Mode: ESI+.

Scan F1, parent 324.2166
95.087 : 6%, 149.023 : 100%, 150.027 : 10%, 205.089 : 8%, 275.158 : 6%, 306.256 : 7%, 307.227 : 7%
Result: Ion formula probably C18H30NO4+. A better scan would help confirm this. Estimated probability 0.84. Retention 397 s.

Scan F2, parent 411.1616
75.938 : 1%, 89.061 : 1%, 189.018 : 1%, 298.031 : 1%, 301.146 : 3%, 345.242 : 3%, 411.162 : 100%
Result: The ion is C18H28NaO9+. This ion alone may not settle the call. Retention 407 s.

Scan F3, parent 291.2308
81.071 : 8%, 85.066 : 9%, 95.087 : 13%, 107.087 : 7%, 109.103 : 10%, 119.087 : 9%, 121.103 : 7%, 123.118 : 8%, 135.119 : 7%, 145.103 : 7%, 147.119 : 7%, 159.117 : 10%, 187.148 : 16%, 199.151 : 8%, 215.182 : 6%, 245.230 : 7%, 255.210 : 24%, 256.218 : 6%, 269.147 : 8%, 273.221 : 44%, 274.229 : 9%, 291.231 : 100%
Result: Precursor loses H2O to 273.221, 2 H2O to 255.210. Low-mass fragments fit 159.117 C12H15+. Formula: undetermined. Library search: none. Retention 407 s.

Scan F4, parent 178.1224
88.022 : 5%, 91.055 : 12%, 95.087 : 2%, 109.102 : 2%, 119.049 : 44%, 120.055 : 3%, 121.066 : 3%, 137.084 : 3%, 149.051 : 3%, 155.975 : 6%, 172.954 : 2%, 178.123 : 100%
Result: Precursor loses C3H9N to 119.049. The ion is C11H16NO+. A better scan would help confirm this. Estimated probability 0.98. Retention 397 s.

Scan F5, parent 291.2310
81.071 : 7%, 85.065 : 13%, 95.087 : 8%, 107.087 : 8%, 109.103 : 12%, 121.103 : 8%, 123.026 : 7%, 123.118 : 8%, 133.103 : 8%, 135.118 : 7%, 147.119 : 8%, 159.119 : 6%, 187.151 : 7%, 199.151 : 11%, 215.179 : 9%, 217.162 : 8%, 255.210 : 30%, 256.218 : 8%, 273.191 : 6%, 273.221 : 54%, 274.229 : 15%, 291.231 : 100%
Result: Precursor loses H2O to 273.221, 2 H2O to 255.210. The ion is C19H31O2+. Retention 401 s.

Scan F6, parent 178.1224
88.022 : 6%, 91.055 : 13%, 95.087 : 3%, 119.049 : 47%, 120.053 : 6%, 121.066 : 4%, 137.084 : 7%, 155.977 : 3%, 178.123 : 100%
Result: Precursor loses C3H9N to 119.049. The ion is C11H16NO+. A better scan would help confirm this. Estimated probability 0.98. Retention 404 s.
Candidates for C11H16NO [M]+, with the chance of each: trimethyl(phenacyl)azanium, C[N+](C)(C)CC(=O)c1ccccc1, p=14%; [(E)-2-(4-hydroxyphenyl)ethenyl]-trimethylazanium, C[N+](C)(C)C=Cc1ccc(O)cc1, p=4%; trimethyl-(4-methylbenzoyl)azanium, Cc1ccc(C(=O)[N+](C)(C)C)cc1, p=3%; not listed, p=79%

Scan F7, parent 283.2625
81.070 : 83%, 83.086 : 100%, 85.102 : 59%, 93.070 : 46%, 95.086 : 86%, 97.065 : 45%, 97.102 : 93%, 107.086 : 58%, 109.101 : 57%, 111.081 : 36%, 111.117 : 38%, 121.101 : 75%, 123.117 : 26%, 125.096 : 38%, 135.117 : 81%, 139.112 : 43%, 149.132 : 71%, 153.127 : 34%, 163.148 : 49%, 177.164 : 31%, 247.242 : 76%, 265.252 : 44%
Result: Precursor loses H2O to 265.252, 2 H2O to 247.242. Ion C18H35O2+, likely [M+H]+ of C18H34O2; structure open. Estimated probability 0.87. Retention 407 s.

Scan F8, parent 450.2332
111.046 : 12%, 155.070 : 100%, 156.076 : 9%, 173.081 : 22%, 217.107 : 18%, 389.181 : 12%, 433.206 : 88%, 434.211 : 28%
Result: Likely 1,4,7,14,17,20-hexaoxacyclohexacosane-8,13,21,26-tetrone, O=C1CCCCC(=O)OCCOCCOC(=O)CCCCC(=O)OCCOCCO1 (C20H32O10, [M+NH4]+). Class: Carboxylic acids and derivatives. Estimated probability 0.74. Retention 396 s.
Candidates for C20H32O10 [M+NH4]+, with the chance of each: 1,4,7,14,17,20-hexaoxacyclohexacosane-8,13,21,26-tetrone, O=C1CCCCC(=O)OCCOCCOC(=O)CCCCC(=O)OCCOCCO1, p=74%; not listed, p=26%

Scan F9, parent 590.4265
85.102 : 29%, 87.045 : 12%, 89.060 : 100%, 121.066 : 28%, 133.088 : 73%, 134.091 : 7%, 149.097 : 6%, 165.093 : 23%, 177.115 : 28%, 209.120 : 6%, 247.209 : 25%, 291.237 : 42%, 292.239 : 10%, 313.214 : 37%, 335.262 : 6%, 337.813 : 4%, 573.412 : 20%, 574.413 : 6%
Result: Ion formula probably C31H60NO9+. A better scan would help confirm this. Retention 406 s.

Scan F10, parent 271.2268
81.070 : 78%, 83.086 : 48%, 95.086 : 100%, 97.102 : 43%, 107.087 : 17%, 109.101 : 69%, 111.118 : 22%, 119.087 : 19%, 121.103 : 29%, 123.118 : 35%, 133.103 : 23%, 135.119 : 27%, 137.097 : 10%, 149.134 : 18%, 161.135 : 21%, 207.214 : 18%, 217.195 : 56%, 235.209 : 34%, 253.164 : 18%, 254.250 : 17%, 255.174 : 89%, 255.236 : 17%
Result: Ion C16H31O3+, likely [M+H]+ of C16H30O3; structure open. A better scan would help confirm this. Estimated probability 0.82. Retention 396 s.

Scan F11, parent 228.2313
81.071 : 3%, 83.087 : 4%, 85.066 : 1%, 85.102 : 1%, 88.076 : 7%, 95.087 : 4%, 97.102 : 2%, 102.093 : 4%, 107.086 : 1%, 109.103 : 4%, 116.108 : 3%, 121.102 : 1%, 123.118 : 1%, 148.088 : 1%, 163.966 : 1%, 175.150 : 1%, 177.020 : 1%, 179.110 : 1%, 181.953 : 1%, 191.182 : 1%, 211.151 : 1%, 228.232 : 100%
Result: The ion is C14H30NO+. A better scan would help confirm this. Retention 403 s.

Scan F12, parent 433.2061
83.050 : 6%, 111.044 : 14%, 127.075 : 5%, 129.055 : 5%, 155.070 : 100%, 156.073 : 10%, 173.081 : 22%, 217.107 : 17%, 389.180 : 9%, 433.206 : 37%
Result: [M+H]+ of C20H32O10; best candidate, uncertain: 1,4,7,14,17,20-hexaoxacyclohexacosane-8,13,21,26-tetrone, O=C1CCCCC(=O)OCCOCCOC(=O)CCCCC(=O)OCCOCCO1. Estimated probability 0.67. Retention 396 s.
Candidates for C20H32O10 [M+H]+, with the chance of each: 1,4,7,14,17,20-hexaoxacyclohexacosane-8,13,21,26-tetrone, O=C1CCCCC(=O)OCCOCCOC(=O)CCCCC(=O)OCCOCCO1, p=67%; not listed, p=33%

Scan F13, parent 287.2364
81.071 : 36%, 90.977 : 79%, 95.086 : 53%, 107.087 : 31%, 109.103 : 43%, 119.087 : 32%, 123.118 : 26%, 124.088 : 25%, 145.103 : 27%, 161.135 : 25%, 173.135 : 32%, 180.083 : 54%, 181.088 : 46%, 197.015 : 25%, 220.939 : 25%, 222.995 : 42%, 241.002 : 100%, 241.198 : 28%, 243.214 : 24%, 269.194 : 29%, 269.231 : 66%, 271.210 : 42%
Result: Low-mass fragments fit 95.086 C7H11+. Formula: undetermined. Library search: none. Retention 399 s.

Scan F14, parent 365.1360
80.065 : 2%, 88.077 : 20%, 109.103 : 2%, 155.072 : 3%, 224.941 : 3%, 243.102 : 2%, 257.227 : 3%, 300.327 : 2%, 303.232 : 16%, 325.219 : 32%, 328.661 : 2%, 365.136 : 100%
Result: Ion formula probably C20H22NaO5+. This ion alone may not settle the call. Retention 402 s.

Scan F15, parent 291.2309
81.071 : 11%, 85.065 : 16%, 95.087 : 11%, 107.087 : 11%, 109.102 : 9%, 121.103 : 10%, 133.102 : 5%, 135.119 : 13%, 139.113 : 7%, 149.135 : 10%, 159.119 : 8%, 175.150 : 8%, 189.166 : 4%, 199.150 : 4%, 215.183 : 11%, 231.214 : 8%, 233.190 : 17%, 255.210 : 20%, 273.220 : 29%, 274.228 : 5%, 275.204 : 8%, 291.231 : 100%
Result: Precursor loses 2 H2O to 255.210. Low-mass fragments fit 139.113 C9H15O+, 85.065 C5H9O+. Formula: undetermined. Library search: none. Retention 395 s.

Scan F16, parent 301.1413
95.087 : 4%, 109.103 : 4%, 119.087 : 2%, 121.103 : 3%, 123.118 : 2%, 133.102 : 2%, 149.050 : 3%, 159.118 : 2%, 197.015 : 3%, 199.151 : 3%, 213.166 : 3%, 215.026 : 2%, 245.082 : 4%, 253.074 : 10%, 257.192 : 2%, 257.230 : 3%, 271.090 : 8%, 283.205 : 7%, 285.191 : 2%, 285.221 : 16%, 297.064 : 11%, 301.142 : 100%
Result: Ion formula probably C16H22NaO4+. A better scan would help confirm this. Retention 394 s.

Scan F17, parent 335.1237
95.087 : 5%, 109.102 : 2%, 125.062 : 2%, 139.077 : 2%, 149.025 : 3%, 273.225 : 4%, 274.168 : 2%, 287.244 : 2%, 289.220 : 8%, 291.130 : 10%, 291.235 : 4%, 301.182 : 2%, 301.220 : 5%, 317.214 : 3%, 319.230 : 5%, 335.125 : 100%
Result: Ion formula probably C19H20NaO4+. This ion alone may not settle the call. Retention 400 s.

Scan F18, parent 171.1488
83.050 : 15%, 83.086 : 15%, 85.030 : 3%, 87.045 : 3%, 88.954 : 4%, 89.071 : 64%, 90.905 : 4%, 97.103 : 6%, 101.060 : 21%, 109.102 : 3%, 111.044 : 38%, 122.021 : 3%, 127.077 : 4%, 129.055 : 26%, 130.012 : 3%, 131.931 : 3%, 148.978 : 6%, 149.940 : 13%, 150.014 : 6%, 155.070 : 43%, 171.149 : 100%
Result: Ion C9H19N2O+, likely [M+H]+ of C9H18N2O; structure open. Retention 398 s.

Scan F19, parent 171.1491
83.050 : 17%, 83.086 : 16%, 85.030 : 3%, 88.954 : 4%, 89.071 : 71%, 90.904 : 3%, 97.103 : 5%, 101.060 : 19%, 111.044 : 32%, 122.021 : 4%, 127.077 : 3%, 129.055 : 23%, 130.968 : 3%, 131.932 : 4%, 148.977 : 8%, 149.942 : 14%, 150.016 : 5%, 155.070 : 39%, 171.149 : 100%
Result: Ion C9H19N2O+, likely [M+H]+ of C9H18N2O; structure open. Retention 404 s.

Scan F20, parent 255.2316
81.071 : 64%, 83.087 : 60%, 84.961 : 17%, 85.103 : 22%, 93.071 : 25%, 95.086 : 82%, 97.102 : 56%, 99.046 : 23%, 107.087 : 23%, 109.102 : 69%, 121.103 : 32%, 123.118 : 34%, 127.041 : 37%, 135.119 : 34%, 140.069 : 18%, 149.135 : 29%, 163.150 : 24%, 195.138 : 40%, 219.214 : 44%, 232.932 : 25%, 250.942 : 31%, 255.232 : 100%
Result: Ion formula probably C16H31O2+. Possibly formed in the source. Retention 395 s.

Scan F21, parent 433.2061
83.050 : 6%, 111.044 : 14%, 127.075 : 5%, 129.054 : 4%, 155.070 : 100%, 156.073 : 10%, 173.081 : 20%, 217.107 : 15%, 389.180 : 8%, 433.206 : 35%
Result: [M+H]+ of C20H32O10; best candidate, uncertain: 1,4,7,14,17,20-hexaoxacyclohexacosane-8,13,21,26-tetrone, O=C1CCCCC(=O)OCCOCCOC(=O)CCCCC(=O)OCCOCCO1. Estimated probability 0.67. Retention 402 s.
Candidates for C20H32O10 [M+H]+, with the chance of each: 1,4,7,14,17,20-hexaoxacyclohexacosane-8,13,21,26-tetrone, O=C1CCCCC(=O)OCCOCCOC(=O)CCCCC(=O)OCCOCCO1, p=67%; not listed, p=33%

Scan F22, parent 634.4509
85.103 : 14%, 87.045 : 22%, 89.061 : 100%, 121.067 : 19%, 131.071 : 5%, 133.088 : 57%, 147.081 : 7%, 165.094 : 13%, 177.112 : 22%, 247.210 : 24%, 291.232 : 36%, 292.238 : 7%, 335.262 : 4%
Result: The ion is C33H64NO10+. A better scan would help confirm this. Retention 404 s.

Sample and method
Source: Homo sapiens
Mass spectrometer: Q Exactive
Study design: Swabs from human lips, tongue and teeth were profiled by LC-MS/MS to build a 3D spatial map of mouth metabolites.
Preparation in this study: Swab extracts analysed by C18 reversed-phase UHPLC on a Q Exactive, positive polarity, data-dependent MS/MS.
Method: C18 RP-UHPLC, Q Exactive, positive mode
Material: mouth swab
Study: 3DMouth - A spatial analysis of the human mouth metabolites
Keywords: Human, Swab, Mouth, Teeth
